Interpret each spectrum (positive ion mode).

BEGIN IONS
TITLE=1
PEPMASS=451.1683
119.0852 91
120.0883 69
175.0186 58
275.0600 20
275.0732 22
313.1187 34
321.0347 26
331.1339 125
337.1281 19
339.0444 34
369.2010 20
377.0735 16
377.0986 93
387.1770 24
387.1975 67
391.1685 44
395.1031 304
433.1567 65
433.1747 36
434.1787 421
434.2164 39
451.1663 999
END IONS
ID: Mass differences fit H2O to 433.1567. Small ions: 119.0852 C9H11+. Retention time: 0.9 min.

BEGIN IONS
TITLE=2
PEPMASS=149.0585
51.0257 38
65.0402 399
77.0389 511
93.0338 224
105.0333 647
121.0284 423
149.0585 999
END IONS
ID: Mass differences fit C2H4 to 121.0284. Small ions: 93.0338 C6H5O+, 77.0389 C6H5+. Retention time: 0.7 min.

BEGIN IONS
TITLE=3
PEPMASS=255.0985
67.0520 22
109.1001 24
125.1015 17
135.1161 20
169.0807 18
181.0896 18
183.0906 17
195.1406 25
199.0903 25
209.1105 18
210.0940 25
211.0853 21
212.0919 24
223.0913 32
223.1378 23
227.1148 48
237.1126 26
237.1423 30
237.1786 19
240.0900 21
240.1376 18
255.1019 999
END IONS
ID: Mass differences fit HNCO to 212.0919. Small ions: 135.1161 C10H15+. Retention time: 0.5 min.

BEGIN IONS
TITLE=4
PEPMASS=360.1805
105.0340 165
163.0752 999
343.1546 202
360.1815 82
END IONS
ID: [M+NH4]+ of C20H22O5; a weak lead is Di(propylene glycol) dibenzoate, CC(COCC(C)OC(=O)c1ccccc1)OC(=O)c1ccccc1 or something close to it. Retention time: 0.9 min.
Candidates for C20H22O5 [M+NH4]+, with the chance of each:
Di(propylene glycol) dibenzoate, CC(COCC(C)OC(=O)c1ccccc1)OC(=O)c1ccccc1 (0.40)
3-(3-benzoyloxypropoxy)propyl benzoate, O=C(OCCCOCCCOC(=O)c1ccccc1)c1ccccc1 (0.08)
2-(2-benzoyloxypropoxy)propyl benzoate, CC(COC(=O)c1ccccc1)OCC(C)OC(=O)c1ccccc1 (0.04)
2-(1-benzoyloxypropan-2-yloxy)propyl benzoate, CC(COC(=O)c1ccccc1)OC(C)COC(=O)c1ccccc1 (0.03)
none of these (0.45)
Peak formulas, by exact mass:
360.1815 precursor
343.1546 C20H23O5+ (loss of NH3)
163.0752 C10H11O2+
105.0340 C7H5O+

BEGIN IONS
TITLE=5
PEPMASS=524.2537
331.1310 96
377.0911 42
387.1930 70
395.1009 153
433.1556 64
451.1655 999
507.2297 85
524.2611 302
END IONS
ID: Not annotated. Retention time: 0.9 min.

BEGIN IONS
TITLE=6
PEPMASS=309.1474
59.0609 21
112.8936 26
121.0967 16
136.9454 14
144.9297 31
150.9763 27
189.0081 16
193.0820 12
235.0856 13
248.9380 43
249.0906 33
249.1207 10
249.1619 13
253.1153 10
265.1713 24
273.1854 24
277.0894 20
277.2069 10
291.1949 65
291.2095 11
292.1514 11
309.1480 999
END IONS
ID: Small ions: 121.0967 C4H13N2O2+, 59.0609 C2H7N2+. Retention time: 0.5 min.

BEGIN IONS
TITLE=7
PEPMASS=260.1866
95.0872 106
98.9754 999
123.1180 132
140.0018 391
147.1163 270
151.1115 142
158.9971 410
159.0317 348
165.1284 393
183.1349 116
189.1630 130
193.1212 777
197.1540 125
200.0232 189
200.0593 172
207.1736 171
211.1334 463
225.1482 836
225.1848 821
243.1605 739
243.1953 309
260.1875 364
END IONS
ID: Best ion formula, uncertain: C13H26NO4+. Retention time: 0.6 min.

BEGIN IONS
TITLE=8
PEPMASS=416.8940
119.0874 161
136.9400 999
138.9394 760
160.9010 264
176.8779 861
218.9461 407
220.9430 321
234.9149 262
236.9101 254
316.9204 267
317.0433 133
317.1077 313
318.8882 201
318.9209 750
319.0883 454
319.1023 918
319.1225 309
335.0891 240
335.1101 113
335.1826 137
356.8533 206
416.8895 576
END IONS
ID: Likely inorganic or metal-containing ion. Retention time: 0.5 min.

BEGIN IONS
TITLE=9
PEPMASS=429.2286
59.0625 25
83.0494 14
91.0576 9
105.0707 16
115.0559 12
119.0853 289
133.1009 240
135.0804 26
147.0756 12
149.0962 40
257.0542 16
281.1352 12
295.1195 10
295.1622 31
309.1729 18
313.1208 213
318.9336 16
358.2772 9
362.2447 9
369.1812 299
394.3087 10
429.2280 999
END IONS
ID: Likely formula C25H32O6 ([M+H]+, ion C25H33O6+). Retention time: 0.8 min.
Candidates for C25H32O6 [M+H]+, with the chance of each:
Cc1ccc(C2OC3COC(c4ccc(C(C)C)cc4)OC3C(C(O)CO)O2)cc1C (0.12)
Cc1ccc(C2OCC3OC(c4ccc(C(C)C)cc4)OC(C(O)CO)C3O2)cc1C (0.06)
none of these (0.82)
Peak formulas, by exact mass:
429.2280 precursor
313.1208 C22H17O2+
149.0962 C10H13O+
135.0804 C9H11O+
133.1009 C10H13+
119.0853 C9H11+
105.0707 C8H9+
83.0494 C5H7O+

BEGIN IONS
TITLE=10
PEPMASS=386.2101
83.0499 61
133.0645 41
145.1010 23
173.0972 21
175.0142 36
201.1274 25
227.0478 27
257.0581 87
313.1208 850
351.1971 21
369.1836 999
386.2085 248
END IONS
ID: Best ion formula, uncertain: C19H33NO5P+. Retention time: 0.8 min.
Peak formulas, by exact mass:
386.2085 precursor
369.1836 C19H30O5P+ (loss of NH3)
313.1208 C15H22O5P+ (loss of C4H11N)
257.0581 C11H14O5P+
133.0645 C9H9O+
83.0499 C5H7O+

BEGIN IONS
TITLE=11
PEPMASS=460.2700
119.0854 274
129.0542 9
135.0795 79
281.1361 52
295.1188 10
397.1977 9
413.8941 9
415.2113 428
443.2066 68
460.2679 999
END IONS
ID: Best ion formula, uncertain: C26H38NO6+. Retention time: 0.6 min.
Peak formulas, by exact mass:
460.2679 precursor
415.2113 C24H31O6+ (loss of C2H7N)
119.0854 C9H11+

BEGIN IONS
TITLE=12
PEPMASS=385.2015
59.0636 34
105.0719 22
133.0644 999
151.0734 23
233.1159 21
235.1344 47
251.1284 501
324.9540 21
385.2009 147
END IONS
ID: Likely formula C23H28O5 ([M+H]+, ion C23H29O5+). Retention time: 1.0 min.
Peak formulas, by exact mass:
385.2009 precursor
251.1284 C14H19O4+
235.1344 C14H19O3+
133.0644 C9H9O+

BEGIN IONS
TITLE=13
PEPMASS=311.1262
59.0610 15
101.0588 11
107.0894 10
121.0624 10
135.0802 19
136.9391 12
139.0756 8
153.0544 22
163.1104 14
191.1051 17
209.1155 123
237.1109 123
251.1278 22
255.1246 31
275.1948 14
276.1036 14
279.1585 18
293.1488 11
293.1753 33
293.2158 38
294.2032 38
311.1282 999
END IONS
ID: Best ion formula, uncertain: C19H19O4+. The call may need more than this one scan. Retention time: 0.5 min.

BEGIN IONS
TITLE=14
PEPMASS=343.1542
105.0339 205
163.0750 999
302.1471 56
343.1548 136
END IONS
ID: [M+H]+ of C20H22O5; best candidate, uncertain: Di(propylene glycol) dibenzoate, CC(COCC(C)OC(=O)c1ccccc1)OC(=O)c1ccccc1. Retention time: 1.0 min.
Candidates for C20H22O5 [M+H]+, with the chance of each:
Di(propylene glycol) dibenzoate, CC(COCC(C)OC(=O)c1ccccc1)OC(=O)c1ccccc1 (0.69)
2-(2-benzoyloxypropoxy)propyl benzoate, CC(COC(=O)c1ccccc1)OCC(C)OC(=O)c1ccccc1 (0.09)
3-(3-benzoyloxypropoxy)propyl benzoate, O=C(OCCCOCCCOC(=O)c1ccccc1)c1ccccc1 (0.08)
2-(1-benzoyloxypropan-2-yloxy)propyl benzoate, CC(COC(=O)c1ccccc1)OC(C)COC(=O)c1ccccc1 (0.08)
none of these (0.06)
Peak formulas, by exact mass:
343.1548 precursor
163.0750 C10H11O2+
105.0339 C7H5O+

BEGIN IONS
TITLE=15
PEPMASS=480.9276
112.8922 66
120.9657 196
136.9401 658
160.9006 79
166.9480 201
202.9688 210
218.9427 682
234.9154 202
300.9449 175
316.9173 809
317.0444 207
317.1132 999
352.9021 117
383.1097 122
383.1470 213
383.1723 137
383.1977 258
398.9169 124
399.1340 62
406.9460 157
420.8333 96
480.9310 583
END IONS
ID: Likely inorganic or metal-containing ion. Retention time: 0.5 min.

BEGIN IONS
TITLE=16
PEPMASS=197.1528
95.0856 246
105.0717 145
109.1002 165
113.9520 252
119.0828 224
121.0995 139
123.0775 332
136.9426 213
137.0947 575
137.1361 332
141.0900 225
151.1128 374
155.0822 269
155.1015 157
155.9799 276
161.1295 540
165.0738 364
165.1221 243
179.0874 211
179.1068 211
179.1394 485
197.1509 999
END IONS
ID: Best ion formula, uncertain: C12H21O2+. The call may need more than this one scan. Retention time: 0.5 min.

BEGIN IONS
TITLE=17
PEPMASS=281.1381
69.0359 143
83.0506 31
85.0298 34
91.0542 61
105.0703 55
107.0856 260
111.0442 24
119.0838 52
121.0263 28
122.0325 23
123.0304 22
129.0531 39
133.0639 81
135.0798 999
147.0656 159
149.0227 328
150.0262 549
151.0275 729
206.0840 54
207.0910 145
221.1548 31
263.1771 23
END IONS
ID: Mass differences fit C6H10O4 to 135.0798. Small ions: 107.0856 C8H11+, 105.0703 C8H9+, 91.0542 C7H7+. Retention time: 0.5 min.

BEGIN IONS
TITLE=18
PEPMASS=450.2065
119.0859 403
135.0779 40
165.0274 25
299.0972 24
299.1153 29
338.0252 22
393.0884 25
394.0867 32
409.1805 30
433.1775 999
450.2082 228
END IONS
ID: Small ions: 119.0859 C9H11+. Tentative formulas, best first: C16H33N3NaO10+ (score 0.19, explains 69%). Retention time: 0.9 min.

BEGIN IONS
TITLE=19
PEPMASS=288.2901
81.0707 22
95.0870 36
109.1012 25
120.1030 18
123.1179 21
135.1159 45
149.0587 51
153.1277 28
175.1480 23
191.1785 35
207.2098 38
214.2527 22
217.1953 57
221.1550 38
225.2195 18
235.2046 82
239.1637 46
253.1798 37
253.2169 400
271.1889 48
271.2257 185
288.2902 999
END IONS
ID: Small ions: 81.0707 C6H9+. Retention time: 0.8 min.

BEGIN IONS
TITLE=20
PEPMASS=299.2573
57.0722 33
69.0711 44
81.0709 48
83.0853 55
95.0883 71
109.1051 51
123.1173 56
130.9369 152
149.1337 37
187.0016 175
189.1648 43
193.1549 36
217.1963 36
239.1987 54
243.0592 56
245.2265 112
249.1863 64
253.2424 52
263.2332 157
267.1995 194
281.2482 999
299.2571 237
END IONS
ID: Mass differences fit 3 H2O to 245.2265. Tentative formulas, best first: C18H35O3+ (score 0.92, explains 33%). Assuming C18H35O3+: fragment formulas: 281.2482 C18H33O2+, 245.2265 C18H29+, 123.1173 C9H15+, 83.0853 C6H11+, 81.0709 C6H9+. Retention time: 1.0 min.

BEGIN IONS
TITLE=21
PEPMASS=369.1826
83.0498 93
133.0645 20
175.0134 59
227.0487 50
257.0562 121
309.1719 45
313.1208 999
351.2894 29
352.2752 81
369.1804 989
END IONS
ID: Mass differences fit C4H8 to 313.1208. Small ions: 83.0498 C5H7O+. Retention time: 0.8 min.

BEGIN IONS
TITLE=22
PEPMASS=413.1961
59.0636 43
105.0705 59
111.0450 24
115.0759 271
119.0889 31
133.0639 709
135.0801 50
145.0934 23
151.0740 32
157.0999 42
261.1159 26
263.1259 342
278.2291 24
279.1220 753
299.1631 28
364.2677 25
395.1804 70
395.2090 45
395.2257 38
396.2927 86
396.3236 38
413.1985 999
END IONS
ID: Likely formula C24H28O6 ([M+H]+, ion C24H29O6+). Retention time: 0.8 min.
Peak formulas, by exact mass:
413.1985 precursor
279.1220 C15H19O5+
135.0801 C9H11O+
133.0639 C9H9O+
115.0759 C6H11O2+
105.0705 C8H9+

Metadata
Organism or sample type: Mus musculus
Run details: material: tibialis anterior skeletal muscle; health: muscular dystrophy model; genotype: mdx/mTR mutant; method: positive mode
Project: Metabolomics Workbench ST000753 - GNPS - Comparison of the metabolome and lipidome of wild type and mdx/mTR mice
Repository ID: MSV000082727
